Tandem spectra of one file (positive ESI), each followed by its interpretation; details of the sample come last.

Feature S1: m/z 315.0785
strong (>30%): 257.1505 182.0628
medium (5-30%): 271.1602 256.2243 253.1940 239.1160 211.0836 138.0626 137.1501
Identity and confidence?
Ion formula probably C10H16N2NaO8+. A better scan would help confirm this. Much of the strong signal is not assigned to this ion. Eluted at 2.1 min.

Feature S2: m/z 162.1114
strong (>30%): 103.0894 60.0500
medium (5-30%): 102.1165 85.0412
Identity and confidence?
Ion formula probably C7H16NO3+. A better scan would help confirm this. Much of the strong signal is not assigned to this ion. Eluted at 2.2 min.

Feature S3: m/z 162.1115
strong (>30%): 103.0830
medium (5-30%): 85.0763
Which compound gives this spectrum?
Ion formula probably C7H16NO3+. A better scan would help confirm this. Much of the strong signal is not assigned to this ion. Eluted at 2.1 min.

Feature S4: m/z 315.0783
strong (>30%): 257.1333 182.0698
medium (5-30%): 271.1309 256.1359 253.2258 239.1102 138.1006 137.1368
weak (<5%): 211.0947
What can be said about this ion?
Ion formula probably C10H16N2NaO8+. A better scan would help confirm this. Much of the strong signal is not assigned to this ion. Eluted at 2.1 min.

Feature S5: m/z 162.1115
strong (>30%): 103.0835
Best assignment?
Ion formula probably C7H16NO3+. A better scan would help confirm this. Much of the strong signal is not assigned to this ion. Eluted at 2.2 min.

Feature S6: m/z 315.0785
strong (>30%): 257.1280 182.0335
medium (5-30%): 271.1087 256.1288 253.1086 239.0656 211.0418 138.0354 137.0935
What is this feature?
Ion formula probably C10H16N2NaO8+. A better scan would help confirm this. Much of the strong signal is not assigned to this ion. Eluted at 2.2 min.

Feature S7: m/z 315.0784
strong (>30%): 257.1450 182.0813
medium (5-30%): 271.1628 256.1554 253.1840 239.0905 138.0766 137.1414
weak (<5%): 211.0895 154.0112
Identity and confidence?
Ion formula probably C10H16N2NaO8+. A better scan would help confirm this. Much of the strong signal is not assigned to this ion. Eluted at 2.2 min.

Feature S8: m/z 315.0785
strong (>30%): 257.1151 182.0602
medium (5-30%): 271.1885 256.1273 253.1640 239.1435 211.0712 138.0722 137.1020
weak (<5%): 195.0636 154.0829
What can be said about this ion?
Ion formula probably C10H16N2NaO8+. A better scan would help confirm this. Much of the strong signal is not assigned to this ion. Eluted at 2.2 min.

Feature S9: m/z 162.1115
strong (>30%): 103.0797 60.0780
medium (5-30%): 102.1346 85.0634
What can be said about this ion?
Ion formula probably C7H16NO3+. A better scan would help confirm this. Much of the strong signal is not assigned to this ion. Eluted at 2.2 min.

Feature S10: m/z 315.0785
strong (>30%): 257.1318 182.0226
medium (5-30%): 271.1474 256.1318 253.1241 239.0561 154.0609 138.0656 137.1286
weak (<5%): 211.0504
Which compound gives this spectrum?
Ion formula C10H16N2NaO8+; adduct and structure open. A better scan would help confirm this. Much of the strong signal is not assigned to this ion. Eluted at 2.2 min.

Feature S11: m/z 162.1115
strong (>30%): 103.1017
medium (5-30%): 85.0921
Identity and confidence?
Ion formula probably C7H16NO3+. A better scan would help confirm this. Much of the strong signal is not assigned to this ion. Eluted at 2.1 min.

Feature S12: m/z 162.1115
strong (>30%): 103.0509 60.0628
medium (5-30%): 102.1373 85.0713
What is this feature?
Ion formula probably C7H16NO3+. A better scan would help confirm this. Much of the strong signal is not assigned to this ion. Eluted at 2.2 min.

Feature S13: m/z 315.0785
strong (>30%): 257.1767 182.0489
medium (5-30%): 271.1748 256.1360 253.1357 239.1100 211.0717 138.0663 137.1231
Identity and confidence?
Ion formula probably C10H16N2NaO8+. A better scan would help confirm this. Much of the strong signal is not assigned to this ion. Eluted at 2.2 min.

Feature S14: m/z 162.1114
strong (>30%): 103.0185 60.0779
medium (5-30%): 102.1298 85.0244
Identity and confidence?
Ion formula probably C7H16NO3+. Much of the strong signal is not assigned to this ion. Eluted at 2.1 min.

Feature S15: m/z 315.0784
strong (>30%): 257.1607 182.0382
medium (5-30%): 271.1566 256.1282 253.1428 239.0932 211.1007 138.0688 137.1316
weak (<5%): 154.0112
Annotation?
Ion formula probably C10H16N2NaO8+. A better scan would help confirm this. Much of the strong signal is not assigned to this ion. Eluted at 2.1 min.

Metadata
Species: Homo sapiens
Mass spectrometer: LTQ Orbitrap Velos (Thermo Scientific)
Material: maternal plasma
Dataset: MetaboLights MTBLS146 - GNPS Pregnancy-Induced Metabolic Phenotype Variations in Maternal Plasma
Tags: Homo sapiens
Repository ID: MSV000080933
